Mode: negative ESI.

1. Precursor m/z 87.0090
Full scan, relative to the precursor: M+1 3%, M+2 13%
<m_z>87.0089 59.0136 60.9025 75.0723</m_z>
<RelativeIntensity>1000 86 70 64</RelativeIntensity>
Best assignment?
Best ion formula, uncertain: C3H3O3-. RT 169 s. CE 40.

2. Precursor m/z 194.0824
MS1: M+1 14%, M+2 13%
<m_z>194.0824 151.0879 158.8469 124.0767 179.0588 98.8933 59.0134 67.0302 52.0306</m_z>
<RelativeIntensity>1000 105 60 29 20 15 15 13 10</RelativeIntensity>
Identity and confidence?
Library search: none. Formula: undetermined. Fragments with one fitting formula: 124.0767 C7H10NO-, 59.0134 C2H3O2-. RT 186 s. CE 40.

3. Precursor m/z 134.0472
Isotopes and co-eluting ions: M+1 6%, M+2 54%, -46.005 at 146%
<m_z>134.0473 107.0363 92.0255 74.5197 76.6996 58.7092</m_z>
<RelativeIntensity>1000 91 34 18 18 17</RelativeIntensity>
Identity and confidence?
Composition C5H4N5-; not identified further. RT 183 s. CE 40.
Annotated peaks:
92.0255 C4H2N3-
107.0363 C4H3N4-
134.0473 precursor

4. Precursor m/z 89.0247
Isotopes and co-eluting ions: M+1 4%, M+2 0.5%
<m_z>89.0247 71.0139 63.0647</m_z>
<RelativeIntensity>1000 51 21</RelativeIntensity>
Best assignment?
Composition C3H5O3-; not identified further. May be an in-source fragment. RT 187 s. CE 40.
Annotated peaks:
71.0139 C3H3O2-
89.0247 precursor

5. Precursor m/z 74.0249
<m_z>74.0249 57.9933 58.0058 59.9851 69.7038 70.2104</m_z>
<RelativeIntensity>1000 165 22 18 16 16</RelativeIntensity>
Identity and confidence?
Best ion formula, uncertain: C2H4NO2-. RT 182 s. CE 40.
Chance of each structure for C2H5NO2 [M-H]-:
Acetohydroxamic acid, CC(=O)NO (49%)
not listed (51%)
Annotated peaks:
57.9933 CNO2-
74.0249 precursor

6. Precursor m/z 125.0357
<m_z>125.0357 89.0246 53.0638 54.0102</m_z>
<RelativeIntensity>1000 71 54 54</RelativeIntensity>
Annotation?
Best ion formula, uncertain: C5H5N2O2-. RT 184 s. CE 40.

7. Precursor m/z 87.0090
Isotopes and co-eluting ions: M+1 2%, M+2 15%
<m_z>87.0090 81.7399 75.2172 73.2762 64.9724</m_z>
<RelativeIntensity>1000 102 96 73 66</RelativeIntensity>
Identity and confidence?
Composition C3H3O3-; not identified further. A better scan would help confirm this. RT 181 s. CE 40.

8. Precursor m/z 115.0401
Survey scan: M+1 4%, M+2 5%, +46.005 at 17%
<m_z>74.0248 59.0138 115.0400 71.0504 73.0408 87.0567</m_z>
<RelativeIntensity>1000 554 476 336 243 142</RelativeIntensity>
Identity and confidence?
Composition C5H7O3-; not identified further. RT 161 s. CE 40.

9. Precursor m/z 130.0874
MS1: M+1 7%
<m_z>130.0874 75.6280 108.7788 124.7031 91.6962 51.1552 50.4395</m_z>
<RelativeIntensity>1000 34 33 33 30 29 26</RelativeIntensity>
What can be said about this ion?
Best ion formula, uncertain: C6H12NO2-. A better scan would help confirm this. RT 187 s. CE 40.

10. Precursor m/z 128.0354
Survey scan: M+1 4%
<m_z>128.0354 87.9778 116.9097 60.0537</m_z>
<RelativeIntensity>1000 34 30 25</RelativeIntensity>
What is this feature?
Best ion formula, uncertain: C5H6NO3-. RT 154 s. CE 40.

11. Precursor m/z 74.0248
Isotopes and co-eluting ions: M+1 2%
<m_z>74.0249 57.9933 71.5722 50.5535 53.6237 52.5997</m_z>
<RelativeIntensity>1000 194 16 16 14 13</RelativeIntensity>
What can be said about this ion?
C2H4NO2-; most likely C2H5NO2 as [M-H]-. No structure assigned. Likely class: Carboxylic acids and derivatives. A better scan would help confirm this. RT 147 s. CE 40.
Chance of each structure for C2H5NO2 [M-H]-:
Acetohydroxamic acid, CC(=O)NO (37%)
Glycine, NCC(=O)O (3%)
not listed (60%)
Annotated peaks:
57.9933 CNO2-
74.0249 precursor

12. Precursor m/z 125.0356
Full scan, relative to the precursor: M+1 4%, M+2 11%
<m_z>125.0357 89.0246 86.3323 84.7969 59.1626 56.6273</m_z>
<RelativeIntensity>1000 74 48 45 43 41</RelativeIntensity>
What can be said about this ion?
Composition C5H5N2O2-; not identified further. A better scan would help confirm this. RT 149 s. CE 40.

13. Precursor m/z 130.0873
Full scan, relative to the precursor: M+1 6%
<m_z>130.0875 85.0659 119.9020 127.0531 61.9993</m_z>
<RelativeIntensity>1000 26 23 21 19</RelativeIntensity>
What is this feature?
Composition C6H12NO2-; not identified further. RT 152 s. CE 40.

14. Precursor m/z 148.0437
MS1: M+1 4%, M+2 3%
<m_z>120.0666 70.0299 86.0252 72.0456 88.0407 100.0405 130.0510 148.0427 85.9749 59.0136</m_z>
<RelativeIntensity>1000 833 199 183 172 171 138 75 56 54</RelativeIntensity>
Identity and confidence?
Composition C5H10NO2S-; not identified further. Likely class: Carboxylic acids and derivatives. RT 144 s. CE 40.
Annotated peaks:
59.0136 C2H3O2-
70.0299 C3H4NO-
72.0456 C3H6NO-
86.0252 C3H4NO2-
88.0407 C3H6NO2-
100.0405 C4H6NO2-
148.0427 precursor

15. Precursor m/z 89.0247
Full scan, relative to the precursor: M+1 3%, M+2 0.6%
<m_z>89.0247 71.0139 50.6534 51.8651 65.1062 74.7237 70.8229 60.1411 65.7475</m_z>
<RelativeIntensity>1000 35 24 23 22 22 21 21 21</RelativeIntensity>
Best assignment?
Composition C3H5O3-; not identified further. A better scan would help confirm this. RT 152 s. CE 40.

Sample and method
Species: Mus musculus
Acquired on: Thermo Q Exactive Orbitrap
Material: T cells
Extract: 80% methanol
Sample: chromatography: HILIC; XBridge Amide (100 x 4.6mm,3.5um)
